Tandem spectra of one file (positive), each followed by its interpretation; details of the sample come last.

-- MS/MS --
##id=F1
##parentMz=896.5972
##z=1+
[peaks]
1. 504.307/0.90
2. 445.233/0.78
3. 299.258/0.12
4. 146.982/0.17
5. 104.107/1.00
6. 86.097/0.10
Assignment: Fragments with one fitting formula: 104.107 C5H14NO+, 86.097 C5H12N+. Formula: undetermined. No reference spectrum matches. Observed at 331 s.

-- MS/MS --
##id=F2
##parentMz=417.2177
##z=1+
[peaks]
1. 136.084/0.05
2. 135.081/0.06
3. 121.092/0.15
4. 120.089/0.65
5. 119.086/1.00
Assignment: Formula candidates: C26H29N2O3+ 0.74. Top candidate: [M+H]+ of C26H28N2O3. If C26H29N2O3+: assigned ions: 135.081 C9H11O+, 119.086 C9H11+. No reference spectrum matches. Observed at 309 s.

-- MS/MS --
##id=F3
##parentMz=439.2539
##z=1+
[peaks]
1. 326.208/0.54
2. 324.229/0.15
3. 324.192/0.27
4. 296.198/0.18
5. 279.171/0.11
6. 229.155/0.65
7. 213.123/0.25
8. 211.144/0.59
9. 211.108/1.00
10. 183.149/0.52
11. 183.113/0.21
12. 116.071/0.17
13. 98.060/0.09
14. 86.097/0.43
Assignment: Fragments with one fitting formula: 116.071 C5H10NO2+, 86.097 C5H12N+. Formula candidates: C21H35N4O6+ 0.24. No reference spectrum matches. Observed at 138 s.

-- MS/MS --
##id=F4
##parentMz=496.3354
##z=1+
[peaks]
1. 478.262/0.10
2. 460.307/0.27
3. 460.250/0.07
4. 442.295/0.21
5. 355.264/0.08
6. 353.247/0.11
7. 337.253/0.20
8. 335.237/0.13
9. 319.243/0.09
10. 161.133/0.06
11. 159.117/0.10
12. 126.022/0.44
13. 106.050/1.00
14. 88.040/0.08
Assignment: Fragments with one fitting formula: 161.133 C12H17+, 159.117 C12H15+, 106.050 C3H8NO3+, 88.040 C3H6NO2+. Formula: undetermined. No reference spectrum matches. Observed at 189 s.

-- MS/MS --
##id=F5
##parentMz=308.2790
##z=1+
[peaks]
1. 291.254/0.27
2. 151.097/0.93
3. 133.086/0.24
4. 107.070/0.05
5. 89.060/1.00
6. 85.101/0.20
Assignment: Tentatively 2-[2-(2-decoxyethoxy)ethoxy]ethanol, CCCCCCCCCCOCCOCCOCCO or a related isomer (C16H34O4, [M+NH4]+). Observed at 358 s.
Chance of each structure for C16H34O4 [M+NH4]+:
- 56% 2-[2-(2-decoxyethoxy)ethoxy]ethanol, CCCCCCCCCCOCCOCCOCCO
- 11% 2-[2-[2-(8-methylnonoxy)ethoxy]ethoxy]ethanol, CC(C)CCCCCCCOCCOCCOCCO
- 33% none of these
Assigned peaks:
- 291.254 C16H35O4+
- 151.097 C6H15O4+
- 107.070 C4H11O3+
- 85.101 C6H13+

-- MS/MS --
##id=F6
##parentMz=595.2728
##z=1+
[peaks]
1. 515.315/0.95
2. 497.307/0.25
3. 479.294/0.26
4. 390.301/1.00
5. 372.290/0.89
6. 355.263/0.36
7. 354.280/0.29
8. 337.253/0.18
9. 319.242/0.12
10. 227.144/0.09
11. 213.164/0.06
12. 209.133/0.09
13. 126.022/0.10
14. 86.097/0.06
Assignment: Ion formula probably C26H47N2O9S2+. This ion alone may not settle the call. Observed at 150 s.
Assigned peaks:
- 515.315 C26H47N2O6S+
- 497.307 C26H45N2O5S+
- 479.294 C22H43N2O9+
- 390.301 C24H40NO3+
- 372.290 C24H38NO2+
- 355.263 C24H35O2+
- 354.280 C24H36NO+
- 227.144 C16H19O+
- 213.164 C16H21+
- 126.022 C2H8NO3S+
- 86.097 C5H12N+

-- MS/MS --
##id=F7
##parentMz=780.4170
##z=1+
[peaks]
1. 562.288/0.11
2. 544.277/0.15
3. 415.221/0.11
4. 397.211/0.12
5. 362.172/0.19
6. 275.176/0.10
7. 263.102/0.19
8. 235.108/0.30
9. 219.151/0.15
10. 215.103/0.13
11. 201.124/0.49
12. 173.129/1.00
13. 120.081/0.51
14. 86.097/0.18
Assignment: Fragments with one fitting formula: 120.081 C8H10N+, 86.097 C5H12N+. Formula: undetermined. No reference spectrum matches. Observed at 145 s.

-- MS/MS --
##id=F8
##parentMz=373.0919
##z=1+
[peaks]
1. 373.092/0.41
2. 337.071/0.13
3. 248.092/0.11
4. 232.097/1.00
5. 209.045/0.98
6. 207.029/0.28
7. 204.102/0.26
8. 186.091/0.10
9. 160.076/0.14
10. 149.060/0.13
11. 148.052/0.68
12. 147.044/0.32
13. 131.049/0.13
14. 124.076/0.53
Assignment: C19H17O8+; most likely C19H16O8 as [M+H]+. No structure assigned. Class: Coumarinolignans. Observed at 173 s.
Chance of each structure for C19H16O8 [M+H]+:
- 5% COc1c2c(cc3ccc(=O)oc13)OC(c1ccc(O)c(O)c1)C(CO)O2
- 5% COc1cc2ccc(=O)oc2c2c1OC(c1ccc(O)c(O)c1)C(CO)O2 (in silico)
- 90% none of these
Assigned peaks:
- 373.092 C19H17O8+ (precursor)
- 337.071 C19H13O6+
- 209.045 C10H9O5+
- 207.029 C10H7O5+
- 149.060 C9H9O2+
- 148.052 C9H8O2+•
- 147.044 C9H7O2+
- 131.049 C9H7O+

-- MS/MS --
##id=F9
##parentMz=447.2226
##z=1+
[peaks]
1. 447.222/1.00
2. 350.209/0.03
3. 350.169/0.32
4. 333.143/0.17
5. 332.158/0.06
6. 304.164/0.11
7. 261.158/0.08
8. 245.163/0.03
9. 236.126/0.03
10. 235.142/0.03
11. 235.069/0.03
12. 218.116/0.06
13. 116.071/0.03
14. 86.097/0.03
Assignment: Ion formula probably C20H32N4NaO6+. This scan alone may not settle the call. Observed at 150 s.
Assigned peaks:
- 447.222 C20H32N4NaO6+ (precursor)
- 350.209 C18H28N3O4+
- 350.169 C15H25N3NaO5+
- 333.143 C15H22N2NaO5+
- 332.158 C15H23N3NaO4+
- 304.164 C14H23N3NaO3+
- 261.158 C13H22N2NaO2+
- 236.126 C11H19NNaO3+
- 235.142 C11H20N2NaO2+
- 218.116 C11H17NNaO2+
- 116.071 C5H10NO2+
- 86.097 C5H12N+

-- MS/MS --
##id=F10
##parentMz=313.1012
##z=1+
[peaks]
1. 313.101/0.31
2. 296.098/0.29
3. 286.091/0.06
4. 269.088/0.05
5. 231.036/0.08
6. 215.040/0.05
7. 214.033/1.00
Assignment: Ion formula probably C17H17N2O2S+. Observed at 240 s.
Assigned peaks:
- 313.101 C17H17N2O2S+ (precursor)
- 296.098 C17H16N2OS+•
- 286.091 C16H16NO2S+
- 214.033 C12H8NOS+

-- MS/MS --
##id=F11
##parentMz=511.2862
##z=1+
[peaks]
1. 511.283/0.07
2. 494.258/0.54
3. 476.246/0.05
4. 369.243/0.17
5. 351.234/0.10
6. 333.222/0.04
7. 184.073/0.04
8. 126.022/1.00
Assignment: Mass differences fit NH3 to 494.258. Formula candidates: C26H43N2O6S+ 0.25. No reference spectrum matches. Observed at 232 s.

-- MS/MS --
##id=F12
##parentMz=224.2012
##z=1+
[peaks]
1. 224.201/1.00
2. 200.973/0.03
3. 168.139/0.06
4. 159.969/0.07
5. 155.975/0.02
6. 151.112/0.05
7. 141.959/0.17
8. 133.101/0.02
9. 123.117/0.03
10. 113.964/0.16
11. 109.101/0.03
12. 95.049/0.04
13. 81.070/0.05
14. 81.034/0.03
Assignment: The ion is C14H26NO+. Observed at 346 s.

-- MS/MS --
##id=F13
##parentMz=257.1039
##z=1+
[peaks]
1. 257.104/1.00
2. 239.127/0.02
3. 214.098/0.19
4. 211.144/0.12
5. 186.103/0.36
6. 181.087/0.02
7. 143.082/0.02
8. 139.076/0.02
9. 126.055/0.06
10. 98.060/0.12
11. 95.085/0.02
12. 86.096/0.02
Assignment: [M+H]+ of C13H12N4O2; best candidate, uncertain: Lumiflavin, Cc1cc2nc3c(O)nc(=O)nc-3n(C)c2cc1C. Observed at 142 s.
Chance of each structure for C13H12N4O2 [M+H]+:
- 60% Lumiflavin, Cc1cc2nc3c(O)nc(=O)nc-3n(C)c2cc1C
- 40% none of these
Assigned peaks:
- 257.104 C13H13N4O2+ (precursor)
- 214.098 C12H12N3O+
- 186.103 C11H12N3+
- 126.055 C6H8NO2+
- 98.060 C5H8NO+

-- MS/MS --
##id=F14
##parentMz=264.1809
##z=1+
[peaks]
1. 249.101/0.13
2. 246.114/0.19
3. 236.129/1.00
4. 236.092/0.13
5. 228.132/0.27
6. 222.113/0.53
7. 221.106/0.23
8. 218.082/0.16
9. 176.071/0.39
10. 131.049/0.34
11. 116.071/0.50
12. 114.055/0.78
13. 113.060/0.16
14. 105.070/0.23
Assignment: Fragments with one fitting formula: 116.071 C5H10NO2+. Formula: undetermined. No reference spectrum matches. Observed at 147 s.

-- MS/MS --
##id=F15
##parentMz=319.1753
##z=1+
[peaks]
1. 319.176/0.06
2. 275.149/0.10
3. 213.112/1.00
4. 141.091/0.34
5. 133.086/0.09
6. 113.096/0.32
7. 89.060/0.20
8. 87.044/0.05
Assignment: Formula candidates: C15H27O7+ 0.87. Top candidate: [M+H]+ of C15H26O7. If C15H27O7+: fragment formulas: 275.149 C13H23O6+, 213.112 C11H17O4+, 141.091 C8H13O2+, 133.086 C6H13O3+, 113.096 C7H13O+, 89.060 C4H9O2+, 87.044 C4H7O2+. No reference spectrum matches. Observed at 189 s.

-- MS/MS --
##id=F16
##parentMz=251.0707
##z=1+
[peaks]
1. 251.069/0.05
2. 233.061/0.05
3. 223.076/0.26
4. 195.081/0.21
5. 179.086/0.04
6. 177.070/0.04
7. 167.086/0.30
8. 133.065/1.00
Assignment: The ion is C16H11O3+. Observed at 362 s.

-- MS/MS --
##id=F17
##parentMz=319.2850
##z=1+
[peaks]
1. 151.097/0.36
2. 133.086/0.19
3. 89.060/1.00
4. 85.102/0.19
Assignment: Likely Triethylene Glycol Monododecyl Ether, CCCCCCCCCCCCOCCOCCOCCO or a close isomer (C18H38O4, [M+H]+). Class: Organooxygen compounds. Observed at 419 s.
Chance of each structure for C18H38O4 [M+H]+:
- 80% Triethylene Glycol Monododecyl Ether, CCCCCCCCCCCCOCCOCCOCCO
- 20% none of these
Assigned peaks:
- 151.097 C6H15O4+
- 85.102 C6H13+

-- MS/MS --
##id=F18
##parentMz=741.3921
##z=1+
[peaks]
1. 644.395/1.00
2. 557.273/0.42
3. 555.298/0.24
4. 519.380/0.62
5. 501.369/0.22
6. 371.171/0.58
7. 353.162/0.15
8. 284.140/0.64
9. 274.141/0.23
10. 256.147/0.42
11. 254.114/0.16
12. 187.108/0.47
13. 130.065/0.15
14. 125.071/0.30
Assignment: C36H53N8O9+; most likely C36H52N8O9 as [M+H]+. No structure assigned. Class: Polypeptides. Observed at 142 s.
Chance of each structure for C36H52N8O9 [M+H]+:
- 12% CCC(C)C(NC(=O)C(C)N)C(=O)N1CCCC1C(=O)NC(Cc1c[nH]c2ccccc12)C(=O)NC(CO)C(=O)N1CCCC1C(=O)NC(C)C(=O)O (in silico)
- 88% none of these
Assigned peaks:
- 284.140 C16H18N3O2+
- 256.147 C17H20O2+•
- 187.108 C8H15N2O3+
- 130.065 C9H8N+
- 125.071 C6H9N2O+

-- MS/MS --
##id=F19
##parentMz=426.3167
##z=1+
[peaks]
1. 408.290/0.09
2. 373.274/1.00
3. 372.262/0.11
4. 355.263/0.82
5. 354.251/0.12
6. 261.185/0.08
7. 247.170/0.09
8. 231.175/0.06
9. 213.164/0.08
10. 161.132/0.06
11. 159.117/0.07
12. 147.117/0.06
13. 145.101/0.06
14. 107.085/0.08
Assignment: Fragments with one fitting formula: 161.132 C12H17+, 159.117 C12H15+, 147.117 C11H15+, 145.101 C11H13+, 107.085 C8H11+. Formula: undetermined. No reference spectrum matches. Observed at 223 s.

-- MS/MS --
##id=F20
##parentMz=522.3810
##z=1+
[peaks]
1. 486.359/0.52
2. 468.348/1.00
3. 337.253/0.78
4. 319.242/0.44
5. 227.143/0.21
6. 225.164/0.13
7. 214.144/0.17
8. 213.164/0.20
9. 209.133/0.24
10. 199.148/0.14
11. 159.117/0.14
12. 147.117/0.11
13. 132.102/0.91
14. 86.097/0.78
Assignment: Likely Leucocholic acid, CC(C)CC(NC(=O)CCC(C)C1CCC2C3C(O)CC4CC(O)CCC4(C)C3CC(O)C12C)C(=O)O or a close isomer (C30H51NO6, [M+H]+). Observed at 283 s.
Assigned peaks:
- 486.359 C30H48NO4+
- 468.348 C30H46NO3+
- 227.143 C16H19O+
- 225.164 C17H21+
- 214.144 C11H20NO3+
- 213.164 C16H21+
- 209.133 C16H17+
- 199.148 C15H19+
- 159.117 C12H15+
- 147.117 C11H15+
- 132.102 C6H14NO2+
- 86.097 C5H12N+

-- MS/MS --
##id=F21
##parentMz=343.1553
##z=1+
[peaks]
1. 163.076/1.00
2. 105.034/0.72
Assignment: [M+H]+ of C20H22O5; best candidate, uncertain: Di(propylene glycol) dibenzoate, CC(COCC(C)OC(=O)c1ccccc1)OC(=O)c1ccccc1. Class: Benzene and substituted derivatives. Observed at 381 s.
Chance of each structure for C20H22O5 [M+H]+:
- 52% Di(propylene glycol) dibenzoate, CC(COCC(C)OC(=O)c1ccccc1)OC(=O)c1ccccc1
- 22% 2-(2-benzoyloxypropoxy)propyl benzoate, CC(COC(=O)c1ccccc1)OCC(C)OC(=O)c1ccccc1
- 12% 3-(3-benzoyloxypropoxy)propyl benzoate, O=C(OCCCOCCCOC(=O)c1ccccc1)c1ccccc1
- 6% 2-(1-benzoyloxypropan-2-yloxy)propyl benzoate, CC(COC(=O)c1ccccc1)OC(C)COC(=O)c1ccccc1
- 8% none of these
Assigned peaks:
- 163.076 C10H11O2+
- 105.034 C7H5O+

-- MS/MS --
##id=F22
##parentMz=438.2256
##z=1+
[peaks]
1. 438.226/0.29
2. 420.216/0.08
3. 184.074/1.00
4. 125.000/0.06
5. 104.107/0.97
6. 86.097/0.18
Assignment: C19H37NO8P+; most likely C19H36NO8P as [M+H]+. No structure assigned. Class: Glycerophospholipids. Observed at 154 s.
Assigned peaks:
- 438.226 C19H37NO8P+ (precursor)
- 420.216 C19H35NO7P+
- 184.074 C5H15NO4P+
- 125.000 C2H6O4P+
- 104.107 C5H14NO+
- 86.097 C5H12N+

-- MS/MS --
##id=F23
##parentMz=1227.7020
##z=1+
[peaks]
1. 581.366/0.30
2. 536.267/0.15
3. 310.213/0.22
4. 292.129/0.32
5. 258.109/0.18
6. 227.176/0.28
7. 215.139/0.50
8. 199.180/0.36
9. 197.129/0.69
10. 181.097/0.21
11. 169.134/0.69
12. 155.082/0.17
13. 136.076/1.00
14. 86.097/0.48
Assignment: Fragments with one fitting formula: 86.097 C5H12N+. Formula: undetermined. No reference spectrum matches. Observed at 157 s.

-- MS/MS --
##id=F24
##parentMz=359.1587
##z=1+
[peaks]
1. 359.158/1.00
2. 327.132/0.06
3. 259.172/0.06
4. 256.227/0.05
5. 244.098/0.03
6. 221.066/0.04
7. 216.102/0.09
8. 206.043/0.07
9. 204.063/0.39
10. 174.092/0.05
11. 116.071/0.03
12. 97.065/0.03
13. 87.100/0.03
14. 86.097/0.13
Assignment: Mass differences fit CH4O to 327.132. Fragments with one fitting formula: 116.071 C5H10NO2+, 86.097 C5H12N+. Formula candidates: C17H24N2NaO5+ 0.09. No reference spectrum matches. Observed at 156 s.

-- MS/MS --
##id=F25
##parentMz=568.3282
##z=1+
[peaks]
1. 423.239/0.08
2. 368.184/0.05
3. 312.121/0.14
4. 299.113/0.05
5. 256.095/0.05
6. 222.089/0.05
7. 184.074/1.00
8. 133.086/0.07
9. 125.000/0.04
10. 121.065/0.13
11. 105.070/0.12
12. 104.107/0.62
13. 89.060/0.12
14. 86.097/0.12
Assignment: A weak lead: PC 18:1;O2, C26H50NO10P, [M+H]+. Observed at 308 s.
Assigned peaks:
- 423.239 C23H35O7+
- 368.184 C15H31NO7P+
- 312.121 C11H23NO7P+
- 299.113 C14H19O7+
- 256.095 C8H19NO6P+
- 222.089 C8H17NO4P+
- 184.074 C5H15NO4P+
- 133.086 C6H13O3+
- 125.000 C2H6O4P+
- 121.065 C8H9O+
- 105.070 C8H9+
- 104.107 C5H14NO+
- 89.060 C4H9O2+
- 86.097 C5H12N+

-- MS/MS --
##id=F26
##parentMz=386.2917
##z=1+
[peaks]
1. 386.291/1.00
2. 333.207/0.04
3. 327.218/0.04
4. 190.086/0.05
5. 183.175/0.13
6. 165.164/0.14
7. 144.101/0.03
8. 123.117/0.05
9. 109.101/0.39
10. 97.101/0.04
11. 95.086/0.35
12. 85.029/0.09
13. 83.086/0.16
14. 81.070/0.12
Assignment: C21H40NO5+; most likely C21H39NO5 as [M+H]+. No structure assigned. Observed at 258 s.
Assigned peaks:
- 386.291 C21H40NO5+ (precursor)
- 327.218 C18H31O5+
- 190.086 C11H12NO2+
- 183.175 C12H23O+
- 165.164 C12H21+
- 144.101 C7H14NO2+
- 123.117 C9H15+
- 109.101 C8H13+
- 97.101 C7H13+
- 95.086 C7H11+
- 85.029 C4H5O2+
- 83.086 C6H11+
- 81.070 C6H9+

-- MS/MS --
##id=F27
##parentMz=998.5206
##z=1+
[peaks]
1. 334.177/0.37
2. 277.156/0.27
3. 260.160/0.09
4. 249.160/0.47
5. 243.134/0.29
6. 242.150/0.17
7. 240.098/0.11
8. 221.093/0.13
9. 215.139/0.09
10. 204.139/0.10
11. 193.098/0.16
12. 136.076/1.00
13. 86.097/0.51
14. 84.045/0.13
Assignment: C48H72N9O14+; most likely C48H71N9O14 as [M+H]+. No structure assigned. Observed at 158 s.
Assigned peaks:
- 277.156 C15H21N2O3+
- 260.160 C11H22N3O4+
- 249.160 C14H21N2O2+
- 243.134 C11H19N2O4+
- 242.150 C11H20N3O3+
- 240.098 C10H14N3O4+
- 221.093 C11H13N2O3+
- 215.139 C10H19N2O3+
- 204.139 C13H18NO+
- 193.098 C10H13N2O2+
- 136.076 C8H10NO+
- 86.097 C5H12N+
- 84.045 C4H6NO+

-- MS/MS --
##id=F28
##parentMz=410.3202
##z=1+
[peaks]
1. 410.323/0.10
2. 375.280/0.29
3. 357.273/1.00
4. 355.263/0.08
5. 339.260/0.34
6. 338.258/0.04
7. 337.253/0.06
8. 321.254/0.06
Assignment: Ion formula probably C24H42NO4+. What was isolated is the M+2 isotope of that ion. Observed at 335 s.

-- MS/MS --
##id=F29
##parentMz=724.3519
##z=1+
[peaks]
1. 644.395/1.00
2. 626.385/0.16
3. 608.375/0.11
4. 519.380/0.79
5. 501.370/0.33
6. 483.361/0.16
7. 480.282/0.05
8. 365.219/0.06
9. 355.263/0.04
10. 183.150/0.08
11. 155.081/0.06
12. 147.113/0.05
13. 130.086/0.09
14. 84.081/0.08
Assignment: Mass differences fit SO3 to 644.395. Fragments with one fitting formula: 84.081 C5H10N+. Formula: undetermined. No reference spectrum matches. Observed at 143 s.

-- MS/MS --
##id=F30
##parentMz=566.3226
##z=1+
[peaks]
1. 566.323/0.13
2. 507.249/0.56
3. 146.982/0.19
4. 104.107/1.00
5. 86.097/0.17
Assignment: A weak lead: LPC 20:4, C28H50NO7P, [M+Na]+. Observed at 337 s.
Assigned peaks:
- 566.323 C28H50NNaO7P+ (precursor)
- 507.249 C25H41NaO7P+
- 146.982 C2H5NaO4P+
- 104.107 C5H14NO+
- 86.097 C5H12N+

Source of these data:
Organism or sample type: Mus musculus
Instrument: Q Exactive
Sample: material: feces
Data set: IHCair BSH mouse fecal QE
